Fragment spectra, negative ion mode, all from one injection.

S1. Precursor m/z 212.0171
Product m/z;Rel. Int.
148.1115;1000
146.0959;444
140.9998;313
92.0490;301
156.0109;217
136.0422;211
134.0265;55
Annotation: No annotation. The spectrum may be mixed. RT = 351 s Collision energy 30.

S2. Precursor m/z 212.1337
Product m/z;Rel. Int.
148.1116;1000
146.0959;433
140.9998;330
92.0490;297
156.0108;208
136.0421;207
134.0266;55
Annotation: Not annotated. The spectrum may be mixed. RT = 349 s Collision energy 30.

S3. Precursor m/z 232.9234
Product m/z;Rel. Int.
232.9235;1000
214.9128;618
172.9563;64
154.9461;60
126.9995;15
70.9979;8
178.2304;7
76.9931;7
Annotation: Likely inorganic or metal-containing ion. RT = 350 s Collision energy 30.

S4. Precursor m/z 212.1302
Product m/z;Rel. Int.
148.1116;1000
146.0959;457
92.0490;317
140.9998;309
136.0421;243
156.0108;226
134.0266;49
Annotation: Not annotated. The spectrum may be mixed. RT = 352 s Collision energy 30.

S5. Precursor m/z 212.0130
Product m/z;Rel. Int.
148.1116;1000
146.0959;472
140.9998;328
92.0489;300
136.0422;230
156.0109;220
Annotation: Unknown. The spectrum may be mixed. RT = 351 s Collision energy 30.

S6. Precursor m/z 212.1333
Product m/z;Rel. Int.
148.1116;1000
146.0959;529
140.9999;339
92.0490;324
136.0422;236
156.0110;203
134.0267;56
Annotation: No confident match or formula. The spectrum may be mixed. RT = 351 s Collision energy 30.

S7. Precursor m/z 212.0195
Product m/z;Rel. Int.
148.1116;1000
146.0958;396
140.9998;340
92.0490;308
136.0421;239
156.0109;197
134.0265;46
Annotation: Unknown. The spectrum may be mixed. RT = 351 s Collision energy 30.

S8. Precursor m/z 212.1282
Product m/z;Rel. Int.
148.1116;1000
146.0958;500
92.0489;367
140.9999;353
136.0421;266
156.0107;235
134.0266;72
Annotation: Mass differences fit CH2O2 + H2O to 148.1116. The spectrum may be mixed. RT = 348 s Collision energy 30.

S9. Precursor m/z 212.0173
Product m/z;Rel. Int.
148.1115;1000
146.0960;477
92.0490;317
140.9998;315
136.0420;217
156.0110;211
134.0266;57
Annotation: Not annotated. The spectrum may be mixed. RT = 351 s Collision energy 30.

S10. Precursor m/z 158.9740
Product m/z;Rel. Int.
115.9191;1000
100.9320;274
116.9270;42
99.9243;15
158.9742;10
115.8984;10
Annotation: Likely inorganic or metal-containing ion. RT = 350 s Collision energy 30.

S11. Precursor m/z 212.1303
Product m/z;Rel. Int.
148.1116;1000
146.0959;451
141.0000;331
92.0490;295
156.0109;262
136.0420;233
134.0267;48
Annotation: Unknown. The spectrum may be mixed. RT = 350 s Collision energy 30.

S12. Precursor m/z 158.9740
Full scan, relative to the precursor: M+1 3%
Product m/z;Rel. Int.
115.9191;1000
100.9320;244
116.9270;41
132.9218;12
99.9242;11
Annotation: Likely inorganic or metal-containing ion. RT = 352 s Collision energy 30.

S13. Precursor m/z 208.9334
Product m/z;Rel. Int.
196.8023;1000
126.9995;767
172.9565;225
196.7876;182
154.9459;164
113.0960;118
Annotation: Likely inorganic or metal-containing ion. RT = 348 s Collision energy 30.

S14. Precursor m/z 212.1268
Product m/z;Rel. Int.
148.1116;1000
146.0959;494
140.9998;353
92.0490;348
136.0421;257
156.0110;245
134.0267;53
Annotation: Mass differences fit CH2O2 + H2O to 148.1116. RT = 352 s Collision energy 30.

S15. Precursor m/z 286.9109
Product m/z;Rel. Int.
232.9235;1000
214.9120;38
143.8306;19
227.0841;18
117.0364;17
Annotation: Likely inorganic or metal-containing ion. RT = 349 s Collision energy 30.

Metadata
Sample origin: Homo sapiens
Acquired on: Thermo Q Exactive Plus Orbitrap
Study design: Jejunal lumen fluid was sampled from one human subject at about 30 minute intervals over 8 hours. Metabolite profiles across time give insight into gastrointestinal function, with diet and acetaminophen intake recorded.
Sample metadata: material: jejunum lumen supernatant; method: CSH, negative mode; time: time point 4; factor: Time point 4
Project: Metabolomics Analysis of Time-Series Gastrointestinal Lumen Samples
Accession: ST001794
